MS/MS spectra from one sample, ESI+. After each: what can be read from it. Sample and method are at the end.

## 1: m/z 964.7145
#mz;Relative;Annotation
67.0550;15;C5H7+
69.0341;11;C4H5O+
69.0706;15;C5H9+
71.0863;23;C5H11+
73.0292;18;C3H5O2+
81.0705;34;C6H9+
83.0860;17;C6H11+
85.1018;18;C6H13+
87.0447;52;C4H7O2+
89.0603;100;C4H9O2+
90.0555;14;
91.0586;19;
95.0861;32;C7H11+
97.0652;14;C6H9O+
97.1017;10;C7H13+
99.0809;16;C6H11O+
101.0602;19;C5H9O2+
103.0758;10;C5H11O2+
105.0339;20;C7H5O+
107.0859;10;C8H11+
109.1016;17;C8H13+
113.0600;77;C6H9O2+
115.0756;25;C6H11O2+
117.0913;41;C6H13O2+
119.0859;9;C9H11+
121.1014;10;C9H13+
123.1171;9;C9H15+
133.0861;31;
173.0599;10;
219.1739;13;C15H23O+
285.0100;14;C7H9O12+
299.0615;46;
300.0613;12;
313.2733;18;C19H37O3+
353.2654;33;
355.0683;10;
-> Ion formula probably C48H102NO17+. This spectrum alone may not be enough to confirm it. RT 2276 s.
Possible structures for C48H98O17 [M+NH4]+ (probability): CCCCCCCCCCOCC(C)OCC(C)OCC(C)OCC(C)OCC(C)OCC(C)OCCOCCOCCOCCOCCOCCOCCOCCOCCOCCO (in silico), p=0.10; not listed, p=0.90

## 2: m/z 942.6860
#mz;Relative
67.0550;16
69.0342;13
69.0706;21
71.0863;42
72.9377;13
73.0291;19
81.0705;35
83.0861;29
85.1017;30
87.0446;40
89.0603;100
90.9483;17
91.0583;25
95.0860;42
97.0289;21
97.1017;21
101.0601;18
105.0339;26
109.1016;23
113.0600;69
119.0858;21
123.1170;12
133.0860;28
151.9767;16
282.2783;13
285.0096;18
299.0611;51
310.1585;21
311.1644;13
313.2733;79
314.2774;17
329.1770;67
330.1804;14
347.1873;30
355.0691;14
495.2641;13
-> Fragments with one fitting formula: 97.1017 C7H13+, 89.0603 C4H9O2+, 87.0446 C4H7O2+, 85.1017 C6H13+, 83.0861 C6H11+, 81.0705 C6H9+, 73.0291 C3H5O2+, 71.0863 C5H11+, 69.0706 C5H9+, 67.0550 C5H7+. Possible markers: 89.0603 (polyethylene glycol unit). RT 2260 s.

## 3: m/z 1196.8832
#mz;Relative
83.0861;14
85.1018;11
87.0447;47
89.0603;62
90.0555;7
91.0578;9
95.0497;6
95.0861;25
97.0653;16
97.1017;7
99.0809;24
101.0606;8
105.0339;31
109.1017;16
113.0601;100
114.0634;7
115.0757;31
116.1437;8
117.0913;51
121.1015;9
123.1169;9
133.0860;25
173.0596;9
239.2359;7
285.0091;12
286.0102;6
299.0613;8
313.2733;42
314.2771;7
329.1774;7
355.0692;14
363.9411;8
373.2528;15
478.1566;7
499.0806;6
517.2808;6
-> Fragments with one fitting formula: 116.1437 C7H18N+, 97.1017 C7H13+, 90.0555 C3H8NO2+, 89.0603 C4H9O2+, 87.0447 C4H7O2+, 85.1018 C6H13+, 83.0861 C6H11+. Possible markers: 89.0603 (polyethylene glycol unit). RT 2279 s.

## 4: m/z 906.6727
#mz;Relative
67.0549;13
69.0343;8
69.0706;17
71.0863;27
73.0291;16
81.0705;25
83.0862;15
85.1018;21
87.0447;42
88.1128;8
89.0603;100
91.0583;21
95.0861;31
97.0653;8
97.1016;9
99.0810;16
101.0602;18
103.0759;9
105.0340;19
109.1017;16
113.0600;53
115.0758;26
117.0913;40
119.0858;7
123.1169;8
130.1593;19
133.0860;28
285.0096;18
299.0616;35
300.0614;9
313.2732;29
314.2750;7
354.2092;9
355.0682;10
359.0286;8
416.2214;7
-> Fragments with one fitting formula: 130.1593 C8H20N+, 97.1016 C7H13+, 89.0603 C4H9O2+, 88.1128 C5H14N+, 87.0447 C4H7O2+, 85.1018 C6H13+, 83.0862 C6H11+, 81.0705 C6H9+, 73.0291 C3H5O2+, 71.0863 C5H11+, 69.0706 C5H9+, 67.0549 C5H7+. Possible markers: 89.0603 (polyethylene glycol unit). RT 2260 s.

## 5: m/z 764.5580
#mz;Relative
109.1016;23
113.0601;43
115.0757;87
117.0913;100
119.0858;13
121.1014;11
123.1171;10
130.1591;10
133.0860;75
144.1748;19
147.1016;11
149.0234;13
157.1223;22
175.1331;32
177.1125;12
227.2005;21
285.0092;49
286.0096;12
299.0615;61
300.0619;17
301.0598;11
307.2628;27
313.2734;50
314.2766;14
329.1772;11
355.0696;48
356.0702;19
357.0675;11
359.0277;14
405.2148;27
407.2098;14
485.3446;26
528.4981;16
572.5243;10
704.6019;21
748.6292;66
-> Fragments with one fitting formula: 144.1748 C9H22N+, 130.1591 C8H20N+. RT 2265 s.

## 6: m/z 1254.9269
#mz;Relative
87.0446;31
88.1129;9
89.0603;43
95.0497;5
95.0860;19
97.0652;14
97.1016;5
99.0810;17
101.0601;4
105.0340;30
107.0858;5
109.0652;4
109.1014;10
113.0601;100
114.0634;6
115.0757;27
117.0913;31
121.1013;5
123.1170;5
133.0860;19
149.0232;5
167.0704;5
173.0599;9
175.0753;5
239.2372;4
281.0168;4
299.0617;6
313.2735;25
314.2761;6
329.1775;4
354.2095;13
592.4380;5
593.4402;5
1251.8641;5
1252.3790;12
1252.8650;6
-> Fragments with one fitting formula: 89.0603 C4H9O2+, 88.1129 C5H14N+, 87.0446 C4H7O2+. Possible markers: 89.0603 (polyethylene glycol unit). RT 2262 s.

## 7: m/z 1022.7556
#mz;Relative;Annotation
71.0863;56;C5H11+
81.0705;59;C6H9+
83.0862;43;C6H11+
85.1018;53;C6H13+
87.0447;30;C4H7O2+
89.0603;55;C4H9O2+
95.0861;84;C7H11+
97.1017;25;C7H13+
99.0810;14;C6H11O+
101.0602;10;C5H9O2+
105.0339;19;C7H5O+
109.1016;49;C8H13+
113.0601;55;C6H9O2+
115.0757;16;C6H11O2+
117.0913;29;C6H13O2+
123.1170;26;C9H15+
133.0860;16;
137.1327;10;C10H17+
208.9952;10;C5H5O9+
239.2368;25;C16H31O+
241.0215;36;C6H9O10+
243.0167;25;
299.0612;27;
313.2734;100;C19H37O3+
314.2766;26;
329.1781;11;C20H25O4+
373.2522;14;C27H33O+
387.2034;15;C19H31O8+
389.2000;14;
405.2143;61;C19H33O9+
406.2176;22;
407.2101;47;C22H31O7+
408.2119;12;
419.1187;12;
461.2407;11;C22H37O10+
463.2360;10;
-> Ion formula probably C51H108NO18+. This spectrum alone may not be enough to confirm it. RT 2275 s.

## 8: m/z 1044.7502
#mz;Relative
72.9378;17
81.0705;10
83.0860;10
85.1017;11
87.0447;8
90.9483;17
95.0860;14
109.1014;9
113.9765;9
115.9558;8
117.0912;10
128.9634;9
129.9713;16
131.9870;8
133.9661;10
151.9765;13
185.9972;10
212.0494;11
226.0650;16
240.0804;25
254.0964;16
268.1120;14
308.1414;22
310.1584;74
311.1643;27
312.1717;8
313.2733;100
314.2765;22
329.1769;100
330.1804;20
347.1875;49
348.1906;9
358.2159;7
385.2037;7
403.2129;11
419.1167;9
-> Fragments with one fitting formula: 87.0447 C4H7O2+, 85.1017 C6H13+, 83.0860 C6H11+, 81.0705 C6H9+. RT 2278 s.

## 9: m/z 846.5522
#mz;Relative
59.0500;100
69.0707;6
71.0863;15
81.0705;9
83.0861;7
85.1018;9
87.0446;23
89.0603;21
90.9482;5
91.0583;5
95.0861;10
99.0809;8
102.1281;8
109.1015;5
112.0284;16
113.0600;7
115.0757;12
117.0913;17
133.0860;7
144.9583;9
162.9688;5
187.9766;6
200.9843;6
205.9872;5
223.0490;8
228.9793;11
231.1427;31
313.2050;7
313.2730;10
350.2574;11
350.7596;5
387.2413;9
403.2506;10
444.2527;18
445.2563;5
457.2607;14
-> Fragments with one fitting formula: 102.1281 C6H16N+, 89.0603 C4H9O2+, 87.0446 C4H7O2+, 85.1018 C6H13+, 83.0861 C6H11+, 81.0705 C6H9+, 71.0863 C5H11+, 69.0707 C5H9+, 59.0500 C3H7O+. Possible markers: 89.0603 (polyethylene glycol unit). RT 2261 s.

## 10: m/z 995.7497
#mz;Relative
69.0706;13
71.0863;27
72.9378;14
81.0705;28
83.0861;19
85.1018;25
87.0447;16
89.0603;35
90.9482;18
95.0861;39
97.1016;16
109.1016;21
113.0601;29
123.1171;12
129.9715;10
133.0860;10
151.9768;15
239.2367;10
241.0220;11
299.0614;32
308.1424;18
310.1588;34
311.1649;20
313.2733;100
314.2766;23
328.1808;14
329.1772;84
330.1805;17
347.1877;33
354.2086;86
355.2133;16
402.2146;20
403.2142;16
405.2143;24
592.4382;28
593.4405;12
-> Fragments with one fitting formula: 97.1016 C7H13+, 89.0603 C4H9O2+, 87.0447 C4H7O2+, 85.1018 C6H13+, 83.0861 C6H11+, 81.0705 C6H9+, 71.0863 C5H11+, 69.0706 C5H9+. Possible markers: 89.0603 (polyethylene glycol unit). RT 2268 s.

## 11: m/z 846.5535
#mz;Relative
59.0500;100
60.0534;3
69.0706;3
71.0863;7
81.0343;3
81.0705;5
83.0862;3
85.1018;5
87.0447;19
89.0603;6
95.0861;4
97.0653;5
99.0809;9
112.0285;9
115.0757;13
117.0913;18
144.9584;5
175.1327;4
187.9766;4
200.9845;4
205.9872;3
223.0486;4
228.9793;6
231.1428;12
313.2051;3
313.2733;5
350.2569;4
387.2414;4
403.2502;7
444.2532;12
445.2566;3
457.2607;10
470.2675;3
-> Fragments with one fitting formula: 89.0603 C4H9O2+, 87.0447 C4H7O2+, 71.0863 C5H11+, 59.0500 C3H7O+. RT 2272 s.

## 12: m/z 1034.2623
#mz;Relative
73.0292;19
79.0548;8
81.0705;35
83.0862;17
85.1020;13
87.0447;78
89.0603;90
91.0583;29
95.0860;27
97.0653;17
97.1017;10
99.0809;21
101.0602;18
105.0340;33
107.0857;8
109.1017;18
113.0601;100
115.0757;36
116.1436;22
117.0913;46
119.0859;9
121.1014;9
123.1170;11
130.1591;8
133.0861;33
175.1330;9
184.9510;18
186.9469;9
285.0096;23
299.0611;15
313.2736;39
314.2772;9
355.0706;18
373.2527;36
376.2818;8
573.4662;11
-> Fragments with one fitting formula: 130.1591 C8H20N+, 116.1436 C7H18N+, 97.1017 C7H13+, 89.0603 C4H9O2+, 87.0447 C4H7O2+, 85.1020 C6H13+, 83.0862 C6H11+, 81.0705 C6H9+, 73.0292 C3H5O2+. Possible markers: 89.0603 (polyethylene glycol unit). RT 2261 s.

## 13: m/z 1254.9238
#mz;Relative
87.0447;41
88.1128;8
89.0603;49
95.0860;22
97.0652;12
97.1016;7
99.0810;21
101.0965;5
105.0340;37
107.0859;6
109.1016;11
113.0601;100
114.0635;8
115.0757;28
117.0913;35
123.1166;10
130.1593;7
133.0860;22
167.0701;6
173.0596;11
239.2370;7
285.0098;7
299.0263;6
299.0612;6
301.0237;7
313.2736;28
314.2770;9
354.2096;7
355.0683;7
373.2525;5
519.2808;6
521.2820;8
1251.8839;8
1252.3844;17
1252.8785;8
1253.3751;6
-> Fragments with one fitting formula: 130.1593 C8H20N+, 97.1016 C7H13+, 89.0603 C4H9O2+, 88.1128 C5H14N+, 87.0447 C4H7O2+. Possible markers: 89.0603 (polyethylene glycol unit). RT 2273 s.

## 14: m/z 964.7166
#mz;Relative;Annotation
67.0549;12;C5H7+
69.0342;9;C4H5O+
69.0706;15;C5H9+
71.0863;19;C5H11+
73.0291;18;C3H5O2+
81.0705;28;C6H9+
83.0862;14;C6H11+
85.1018;14;C6H13+
87.0446;49;C4H7O2+
89.0603;100;C4H9O2+
90.0555;10;
91.0583;22;
95.0860;25;C7H11+
97.0653;9;C6H9O+
97.1018;8;C7H13+
99.0810;15;C6H11O+
101.0602;19;C5H9O2+
105.0338;25;C7H5O+
107.0858;7;C8H11+
109.1015;16;C8H13+
113.0600;73;C6H9O2+
115.0756;25;C6H11O2+
117.0913;38;C6H13O2+
119.0858;11;C9H11+
121.1013;8;C9H13+
123.1173;8;C9H15+
133.0860;32;
173.0595;10;
219.1744;9;C15H23O+
285.0093;15;C7H9O12+
299.0613;54;
300.0623;13;
313.2735;19;C19H37O3+
353.2660;26;
355.0699;11;
373.2528;7;C27H33O+
-> Ion formula probably C48H102NO17+. This spectrum alone may not be enough to confirm it. RT 2263 s.
Possible structures for C48H98O17 [M+NH4]+ (probability): CCCCCCCCCCOCC(C)OCC(C)OCC(C)OCC(C)OCC(C)OCC(C)OCCOCCOCCOCCOCCOCCOCCOCCOCCOCCO (in silico), p=0.10; not listed, p=0.90

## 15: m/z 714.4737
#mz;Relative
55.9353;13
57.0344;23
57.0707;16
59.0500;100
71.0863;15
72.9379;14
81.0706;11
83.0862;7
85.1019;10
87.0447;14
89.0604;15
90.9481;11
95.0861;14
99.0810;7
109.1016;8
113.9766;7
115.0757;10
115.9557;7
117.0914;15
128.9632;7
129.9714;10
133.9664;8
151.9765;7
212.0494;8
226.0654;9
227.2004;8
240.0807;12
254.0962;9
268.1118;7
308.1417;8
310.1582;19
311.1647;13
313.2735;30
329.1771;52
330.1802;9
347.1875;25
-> Fragments with one fitting formula: 89.0604 C4H9O2+, 87.0447 C4H7O2+, 85.1019 C6H13+, 83.0862 C6H11+, 81.0706 C6H9+, 71.0863 C5H11+, 59.0500 C3H7O+, 57.0707 C4H9+, 57.0344 C3H5O+. RT 2272 s.

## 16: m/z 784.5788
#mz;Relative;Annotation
57.0344;4;
57.0707;7;C4H9+
59.0500;19;C3H7O+
87.0447;4;C4H7O2+
89.0603;5;C4H9O2+
117.0914;3;
171.1379;100;C10H19O2+
172.1414;11;
199.1692;5;C12H23O2+
227.2003;99;C14H27O2+
228.2038;15;
-> [M+NH4]+ of C40H78O13; a weak lead is CCCCCCCCCCCC(=O)OCCOCCOCCOCCOCCOCCOCCOCCOCCOCCOC(=O)CCCCCCC or something close to it. This scan alone may not settle the call. RT 2270 s.
Possible structures for C40H78O13 [M+NH4]+ (probability): CCCCCCCCCCCC(=O)OCCOCCOCCOCCOCCOCCOCCOCCOCCOCCOC(=O)CCCCCCC, p=0.60; CCCCCCCCCCCC(=O)OCCOCCOCCOCCOCCOCCOCCOCCOCCOCCOC(=O)C(CC)CCCC, p=0.04; not listed, p=0.36

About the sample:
Organism or sample type: Theonella swinhoei
Acquired on: Q Exactive
Strain: yellow chemotype
Data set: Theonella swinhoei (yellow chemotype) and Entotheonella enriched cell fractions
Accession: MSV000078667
